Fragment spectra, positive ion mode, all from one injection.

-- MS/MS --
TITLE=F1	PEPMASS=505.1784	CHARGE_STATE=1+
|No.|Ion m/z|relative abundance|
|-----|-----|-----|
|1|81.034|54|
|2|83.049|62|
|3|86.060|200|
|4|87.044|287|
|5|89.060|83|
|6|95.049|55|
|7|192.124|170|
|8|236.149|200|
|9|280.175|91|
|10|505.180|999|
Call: Small ions: 95.049 C6H7O+, 89.060 C4H9O2+, 87.044 C4H7O2+, 86.060 C4H8NO+, 83.049 C5H7O+, 81.034 C5H5O+. It comes off at 2.3 min.

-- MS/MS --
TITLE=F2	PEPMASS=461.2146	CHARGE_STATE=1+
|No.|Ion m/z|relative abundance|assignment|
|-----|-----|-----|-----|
|1|87.044|173|C4H7O2+|
|2|89.060|999|C4H9O2+|
|3|109.005|283|C2H6O3P+|
|4|123.117|145|C9H15+|
|5|133.086|472||
|6|135.021|705|C4H8O3P+|
|7|179.046|231|C6H12O4P+|
|8|202.108|272||
|9|260.114|220||
|10|461.220|124|precursor|
Call: Ion formula probably C18H38O11P+. This ion alone may not settle the call. It comes off at 2.4 min.

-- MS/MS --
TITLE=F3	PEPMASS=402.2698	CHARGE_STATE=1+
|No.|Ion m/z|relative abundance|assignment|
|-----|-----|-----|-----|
|1|87.044|999|C4H7O2+|
|2|89.060|515|C4H9O2+|
|3|131.070|394|C6H11O3+|
|4|133.086|272||
|5|175.097|165|C8H15O4+|
|6|177.112|106||
|7|219.123|150|C10H19O5+|
|8|239.149|156|C10H23O6+|
|9|269.160|65|C11H25O7+|
|10|307.175|78|C14H27O7+|
Call: C17H40NO9+; most likely C17H36O9 as [M+NH4]+. No structure assigned. Class: Organooxygen compounds. It comes off at 2.4 min.
Structure candidates for C17H36O9 [M+NH4]+, most likely first: COCCOCCOCCOCCOCCOCCOCCOCCO (0.28); not listed (0.72)

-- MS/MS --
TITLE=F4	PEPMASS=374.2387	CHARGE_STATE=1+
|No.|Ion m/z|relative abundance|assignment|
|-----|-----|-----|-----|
|1|87.044|999|C4H7O2+|
|2|89.060|262|C4H9O2+|
|3|113.060|69|C6H9O2+|
|4|131.070|296|C6H11O3+|
|5|133.086|124||
|6|175.097|88|C8H15O4+|
|7|177.112|38||
|8|219.123|95||
|9|239.149|52|C10H23O6+|
|10|307.175|33||
Call: Ion formula probably C15H36NO9+. It comes off at 2.4 min.
Structure candidates for C15H32O9 [M+NH4]+, most likely first: COC(O)COCCOCCOCCOCCOCCOCCO (0.41); not listed (0.59)

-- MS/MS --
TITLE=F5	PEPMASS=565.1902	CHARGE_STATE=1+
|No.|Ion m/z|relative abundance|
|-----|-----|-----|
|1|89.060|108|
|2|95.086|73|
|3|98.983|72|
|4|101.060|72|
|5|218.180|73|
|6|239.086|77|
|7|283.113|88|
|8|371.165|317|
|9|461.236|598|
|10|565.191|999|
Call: Small ions: 95.086 C7H11+, 89.060 C4H9O2+. It comes off at 2.4 min.

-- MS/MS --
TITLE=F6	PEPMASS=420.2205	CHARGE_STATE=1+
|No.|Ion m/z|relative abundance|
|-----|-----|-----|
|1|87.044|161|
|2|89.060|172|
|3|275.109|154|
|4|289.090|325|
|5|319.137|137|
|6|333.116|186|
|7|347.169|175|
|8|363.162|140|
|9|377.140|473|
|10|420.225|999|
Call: Small ions: 89.060 C4H9O2+, 87.044 C4H7O2+. It comes off at 2.4 min.

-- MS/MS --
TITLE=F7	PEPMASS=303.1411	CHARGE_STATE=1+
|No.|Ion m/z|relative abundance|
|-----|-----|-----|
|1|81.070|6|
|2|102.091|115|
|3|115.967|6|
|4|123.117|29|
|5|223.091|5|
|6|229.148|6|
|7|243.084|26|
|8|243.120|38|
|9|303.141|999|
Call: Losses from the precursor: C2H4O2 to 243.120. Small ions: 123.117 C9H15+, 102.091 C5H12NO+, 81.070 C6H9+. It comes off at 2.4 min.

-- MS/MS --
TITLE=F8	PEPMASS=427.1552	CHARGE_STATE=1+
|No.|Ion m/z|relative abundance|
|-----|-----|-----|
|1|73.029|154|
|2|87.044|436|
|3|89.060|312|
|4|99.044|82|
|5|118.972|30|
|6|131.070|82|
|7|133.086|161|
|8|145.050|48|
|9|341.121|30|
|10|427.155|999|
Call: Small ions: 145.050 C6H9O4+, 99.044 C5H7O2+, 89.060 C4H9O2+, 87.044 C4H7O2+, 73.029 C3H5O2+. It comes off at 2.4 min.

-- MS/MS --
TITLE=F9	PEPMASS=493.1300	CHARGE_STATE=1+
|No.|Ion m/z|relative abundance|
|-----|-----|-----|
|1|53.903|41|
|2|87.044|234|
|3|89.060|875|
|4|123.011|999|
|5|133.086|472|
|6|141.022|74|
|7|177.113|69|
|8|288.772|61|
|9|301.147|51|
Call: Small ions: 89.060 C4H9O2+, 87.044 C4H7O2+. It comes off at 2.4 min.

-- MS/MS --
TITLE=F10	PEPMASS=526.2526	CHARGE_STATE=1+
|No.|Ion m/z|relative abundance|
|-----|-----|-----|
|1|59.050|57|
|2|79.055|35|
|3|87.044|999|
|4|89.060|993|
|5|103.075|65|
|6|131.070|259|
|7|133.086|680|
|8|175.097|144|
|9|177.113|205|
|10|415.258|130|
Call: Small ions: 131.070 C6H11O3+, 103.075 C5H11O2+, 89.060 C4H9O2+, 87.044 C4H7O2+, 59.050 C3H7O+. It comes off at 2.4 min.

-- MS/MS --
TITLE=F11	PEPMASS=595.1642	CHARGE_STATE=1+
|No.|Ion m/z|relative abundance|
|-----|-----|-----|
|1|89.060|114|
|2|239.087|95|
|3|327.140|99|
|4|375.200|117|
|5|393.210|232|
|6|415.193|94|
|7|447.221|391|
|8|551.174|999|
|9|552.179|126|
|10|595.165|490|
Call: Losses from the precursor: CO2 to 551.174. Small ions: 89.060 C4H9O2+. It comes off at 2.4 min.

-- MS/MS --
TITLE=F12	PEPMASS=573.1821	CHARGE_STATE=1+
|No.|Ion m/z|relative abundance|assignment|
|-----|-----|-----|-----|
|1|393.210|999|C16H34NaO9+|
|2|394.214|128||
|3|447.220|35||
|4|475.216|679|C20H36NaO11+|
|5|476.219|97||
|6|493.227|121|C20H38NaO12+|
Call: Ion formula probably C20H38NaO15S+. It comes off at 2.4 min.
Structure candidates for C20H38O15S [M+Na]+, most likely first: O=C(CCC(=O)OS(=O)(=O)O)OCCOCCOCCOCCOCCOCCOCCOCCO (in silico) (0.08); O=C(O)CCC(=O)OCCOCCOCCOCCOCCOCCOCCOCCOS(=O)(=O)O (in silico) (0.06); not listed (0.86)

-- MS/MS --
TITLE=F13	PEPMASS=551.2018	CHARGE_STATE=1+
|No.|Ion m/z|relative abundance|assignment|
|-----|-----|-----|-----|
|1|87.044|55|C4H7O2+|
|2|89.060|999|C4H9O2+|
|3|99.044|140|C5H7O2+|
|4|133.086|573||
|5|135.011|60|C4H7O3S+|
|6|143.034|796|C6H7O4+|
|7|145.050|582|C6H9O4+|
|8|177.112|123||
|9|206.996|173|C6H7O6S+|
|10|225.007|525|C6H9O7S+|
Call: C20H39O15S+; most likely C20H38O15S as [M+H]+. No structure assigned. It comes off at 2.4 min.
Structure candidates for C20H38O15S [M+H]+, most likely first: O=C(O)CC(C(=O)OCCOCCOCCOCCOCCOCCOCCOCCO)S(=O)(=O)O (in silico) (0.10); O=C(CC(C(=O)O)S(=O)(=O)O)OCCOCCOCCOCCOCCOCCOCCOCCO (in silico) (0.08); not listed (0.82)

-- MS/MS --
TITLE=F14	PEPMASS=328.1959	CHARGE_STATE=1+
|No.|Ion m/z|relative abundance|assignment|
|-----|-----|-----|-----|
|1|73.029|208|C3H5O2+|
|2|87.044|27||
|3|89.060|999|C4H9O2+ (*CCOCCO)|
|4|90.063|54||
|5|133.086|487||
|6|134.089|36||
|7|177.112|95||
|8|283.175|132|C12H27O7+|
Call: [M+NH4]+ of C13H26O8, probably O=COCCOCCOCCOCCOCCOCCO. Class: Carboxylic acids and derivatives. It comes off at 2.4 min.
Structure candidates for C13H26O8 [M+NH4]+, most likely first: O=COCCOCCOCCOCCOCCOCCO (0.75); not listed (0.25)

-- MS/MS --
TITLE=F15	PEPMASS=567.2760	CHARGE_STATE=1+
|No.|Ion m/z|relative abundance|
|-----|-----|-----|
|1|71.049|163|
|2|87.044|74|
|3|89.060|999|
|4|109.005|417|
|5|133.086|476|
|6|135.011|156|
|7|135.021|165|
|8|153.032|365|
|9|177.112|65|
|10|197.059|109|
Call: Small ions: 89.060 C4H9O2+, 87.044 C4H7O2+, 71.049 C4H7O+. Formula candidates: C27H44NaO11+ 0.09. It comes off at 2.4 min.

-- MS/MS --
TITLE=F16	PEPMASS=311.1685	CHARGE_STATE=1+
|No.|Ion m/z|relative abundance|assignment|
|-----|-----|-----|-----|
|1|73.029|551|C3H5O2+|
|2|87.044|51|C4H7O2+|
|3|89.060|999|C4H9O2+|
|4|90.063|114||
|5|107.070|35||
|6|133.086|384||
|7|134.089|64||
|8|177.112|74||
|9|283.176|45|C12H27O7+|
Call: Tentatively O=COCCOCCOCCOCCOCCOCCO (C13H26O8, [M+H]+). It comes off at 2.4 min.
Structure candidates for C13H26O8 [M+H]+, most likely first: O=COCCOCCOCCOCCOCCOCCO (0.66); not listed (0.34)

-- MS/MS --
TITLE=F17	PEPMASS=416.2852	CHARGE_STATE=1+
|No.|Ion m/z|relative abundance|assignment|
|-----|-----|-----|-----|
|1|87.044|39||
|2|89.060|999|C4H9O2+|
|3|133.086|723||
|4|177.112|242||
|5|221.139|34||
|6|283.175|30||
|7|327.201|34||
|8|371.228|269|C16H35O9+|
|9|372.231|22||
|10|416.287|42|precursor|
Call: C18H42NO9+; most likely C18H38O9 as [M+NH4]+. No structure assigned. Class: Organooxygen compounds. It comes off at 2.5 min.
Structure candidates for C18H38O9 [M+NH4]+, most likely first: 3,6,9,12,15,18,21,24-octaoxahexacosan-1-ol, CCOCCOCCOCCOCCOCCOCCOCCOCCO (0.41); not listed (0.59)

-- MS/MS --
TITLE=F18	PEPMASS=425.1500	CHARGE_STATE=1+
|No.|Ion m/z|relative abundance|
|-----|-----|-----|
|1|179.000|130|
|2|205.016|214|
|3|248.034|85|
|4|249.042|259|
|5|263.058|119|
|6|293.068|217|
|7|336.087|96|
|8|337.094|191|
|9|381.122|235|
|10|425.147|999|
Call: Probably not a sample metabolite as such: iron adduct ion, FeC17H32NO6Na+. It comes off at 2.5 min.

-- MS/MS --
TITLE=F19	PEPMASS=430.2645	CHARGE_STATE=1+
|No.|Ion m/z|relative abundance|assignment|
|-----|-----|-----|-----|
|1|87.044|291|C4H7O2+|
|2|89.060|698|C4H9O2+|
|3|103.039|999|C4H7O3+|
|4|131.070|145|C6H11O3+|
|5|133.086|558||
|6|147.065|131|C6H11O4+|
|7|175.097|70|C8H15O4+|
|8|177.112|185||
|9|191.091|71|C8H15O5+|
|10|385.207|226|C16H33O10+|
Call: Tentatively CCOC(=O)COCCOCCOCCOCCOCCOCCOCCO (C18H36O10, [M+NH4]+). Class: Carboxylic acids and derivatives. It comes off at 2.5 min.
Structure candidates for C18H36O10 [M+NH4]+, most likely first: CCOC(=O)COCCOCCOCCOCCOCCOCCOCCO (0.69); COC(=O)CCOCCOCCOCCOCCOCCOCCOCCO (0.05); not listed (0.26)

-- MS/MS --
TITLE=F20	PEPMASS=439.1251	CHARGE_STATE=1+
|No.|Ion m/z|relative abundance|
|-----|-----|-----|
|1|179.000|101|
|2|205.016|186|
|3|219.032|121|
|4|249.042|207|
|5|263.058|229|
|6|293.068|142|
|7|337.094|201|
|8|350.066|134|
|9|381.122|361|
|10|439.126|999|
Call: Losses from the precursor: C6H10O4 to 293.068. Formula candidates: C21H19N4O7+ 0.14. It comes off at 2.5 min.

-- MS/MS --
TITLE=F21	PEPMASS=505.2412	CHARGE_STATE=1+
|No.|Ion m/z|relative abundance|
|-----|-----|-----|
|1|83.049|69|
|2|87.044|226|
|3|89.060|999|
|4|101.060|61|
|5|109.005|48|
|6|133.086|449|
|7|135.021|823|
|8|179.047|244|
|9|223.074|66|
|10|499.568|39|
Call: Small ions: 101.060 C5H9O2+, 89.060 C4H9O2+, 87.044 C4H7O2+, 83.049 C5H7O+. Formula candidates: C20H42O12P+ 0.36; C25H38NaO9+ 0.35. It comes off at 2.5 min.

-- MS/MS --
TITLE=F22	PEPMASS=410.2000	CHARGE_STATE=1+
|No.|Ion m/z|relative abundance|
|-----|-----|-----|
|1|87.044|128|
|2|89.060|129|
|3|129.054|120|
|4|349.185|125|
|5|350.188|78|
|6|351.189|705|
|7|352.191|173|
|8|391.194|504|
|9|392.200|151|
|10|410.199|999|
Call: Small ions: 89.060 C4H9O2+, 87.044 C4H7O2+. It comes off at 2.5 min.

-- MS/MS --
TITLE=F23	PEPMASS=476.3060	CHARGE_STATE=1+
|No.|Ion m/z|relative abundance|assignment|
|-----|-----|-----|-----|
|1|73.029|46|C3H5O2+|
|2|87.044|999|C4H7O2+|
|3|89.060|326|C4H9O2+ (*CCOCCO)|
|4|103.039|77|C4H7O3+|
|5|113.060|132|C6H9O2+|
|6|131.071|192|C6H11O3+|
|7|133.086|207||
|8|157.087|44|C8H13O3+|
|9|175.097|66|C8H15O4+|
|10|447.348|28||
Call: [M+NH4]+ of C20H42O11, probably decaethylene glycol, OCCOCCOCCOCCOCCOCCOCCOCCOCCOCCO. Class: Organooxygen compounds. It comes off at 2.5 min.
Structure candidates for C20H42O11 [M+NH4]+, most likely first: decaethylene glycol, OCCOCCOCCOCCOCCOCCOCCOCCOCCOCCO (0.72); COC(COCCOCCOCCOCCOCCOCCOCCOCCO)OC (0.03); not listed (0.25)

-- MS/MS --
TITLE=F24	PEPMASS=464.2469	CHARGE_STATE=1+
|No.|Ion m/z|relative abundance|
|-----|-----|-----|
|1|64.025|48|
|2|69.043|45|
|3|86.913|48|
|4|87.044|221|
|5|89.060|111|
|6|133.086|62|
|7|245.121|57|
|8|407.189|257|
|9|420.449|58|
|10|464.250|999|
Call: Formula candidates: C25H38NO5S+ 0.70. Under C25H38NO5S+: fragment formulas: 407.189 C22H31O5S+, 245.121 C12H21O3S+, 87.044 C4H7O2+. It comes off at 2.5 min.

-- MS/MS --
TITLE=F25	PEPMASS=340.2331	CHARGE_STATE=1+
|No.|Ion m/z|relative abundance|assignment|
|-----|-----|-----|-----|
|1|59.049|48|C3H7O+|
|2|87.044|319|C4H7O2+|
|3|89.060|458|C4H9O2+|
|4|103.039|251|C4H7O3+|
|5|103.075|44|C5H11O2+|
|6|131.071|115|C6H11O3+|
|7|133.086|316||
|8|175.097|60|C8H15O4+|
|9|177.112|63||
|10|340.233|999|precursor|
Call: Ion formula probably C15H34NO7+. This spectrum alone may not be enough to confirm it. It comes off at 2.6 min.
Structure candidates for C15H30O7 [M+NH4]+, most likely first: C=CCOCCOCCOCCOCCOCCOCCO (0.13); not listed (0.87)

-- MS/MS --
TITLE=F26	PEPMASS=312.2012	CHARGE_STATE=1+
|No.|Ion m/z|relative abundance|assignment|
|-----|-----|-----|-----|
|1|59.050|116|C3H7O+|
|2|87.044|999|C4H7O2+|
|3|89.060|826|C4H9O2+|
|4|103.075|110|C5H11O2+|
|5|107.070|71|C4H11O3+|
|6|131.070|333|C6H11O3+|
|7|133.086|526||
|8|175.097|226||
|9|177.112|95||
|10|312.202|290|precursor|
Call: C13H30NO7+; most likely C13H26O7 as [M+NH4]+. No structure assigned. It comes off at 2.6 min.
Structure candidates for C13H26O7 [M+NH4]+, most likely first: COCCOCCOCCOCCOCCC(=O)OC (0.29); OCCOCCOCCOCCOCCOCC1CO1 (0.04); COCCOCCOCCOCCOCCOCC=O (0.04); not listed (0.63)

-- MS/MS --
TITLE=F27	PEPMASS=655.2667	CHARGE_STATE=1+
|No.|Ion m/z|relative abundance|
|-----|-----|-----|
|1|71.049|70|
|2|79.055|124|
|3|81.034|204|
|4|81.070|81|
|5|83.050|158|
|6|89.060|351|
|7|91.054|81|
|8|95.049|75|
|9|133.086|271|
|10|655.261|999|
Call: Small ions: 95.049 C6H7O+, 91.054 C7H7+, 89.060 C4H9O2+, 83.050 C5H7O+, 81.070 C6H9+, 81.034 C5H5O+, 79.055 C6H7+, 71.049 C4H7O+. It comes off at 2.6 min.

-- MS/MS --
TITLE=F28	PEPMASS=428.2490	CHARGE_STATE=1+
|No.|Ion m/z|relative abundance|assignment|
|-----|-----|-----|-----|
|1|58.029|30||
|2|73.029|65|C3H5O2+|
|3|87.044|107|C4H7O2+|
|4|89.060|379|C4H9O2+|
|5|102.055|999|C4H8NO2+|
|6|103.039|57|C4H7O3+|
|7|133.086|175||
|8|177.112|26||
|9|234.134|28||
|10|428.249|127|precursor|
Call: C18H38NO10+; most likely C18H37NO10 as [M+H]+. No structure assigned. It comes off at 2.6 min.
Structure candidates for C18H37NO10 [M+H]+, most likely first: NC(=O)COCCOCCOCCOCCOCCOCCOCCOCCO (in silico) (0.06); CNC(=O)OCCOCCOCCOCCOCCOCCOCCOCCO (in silico) (0.06); not listed (0.88)

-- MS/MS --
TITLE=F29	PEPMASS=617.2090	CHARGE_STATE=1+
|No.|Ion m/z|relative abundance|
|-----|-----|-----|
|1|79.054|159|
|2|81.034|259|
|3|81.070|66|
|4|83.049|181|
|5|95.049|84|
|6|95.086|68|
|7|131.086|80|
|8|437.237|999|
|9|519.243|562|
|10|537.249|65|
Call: Small ions: 131.086 C10H11+, 95.086 C7H11+, 95.049 C6H7O+, 83.049 C5H7O+, 81.070 C6H9+, 81.034 C5H5O+, 79.054 C6H7+. Formula candidates: C28H41O11S2+ 0.19. It comes off at 2.6 min.

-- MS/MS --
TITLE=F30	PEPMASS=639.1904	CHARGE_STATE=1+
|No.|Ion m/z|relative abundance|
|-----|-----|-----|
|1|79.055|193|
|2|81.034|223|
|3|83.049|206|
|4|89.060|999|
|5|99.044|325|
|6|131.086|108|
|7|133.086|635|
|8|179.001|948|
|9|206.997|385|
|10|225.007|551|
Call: Small ions: 131.086 C10H11+, 99.044 C5H7O2+, 89.060 C4H9O2+, 83.049 C5H7O+, 81.034 C5H5O+, 79.055 C6H7+. It comes off at 2.6 min.

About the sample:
Mass spectrometer: Q Exactive
Run type: blank
Method: C18 RP-UHPLC Q Exactive positive
Study: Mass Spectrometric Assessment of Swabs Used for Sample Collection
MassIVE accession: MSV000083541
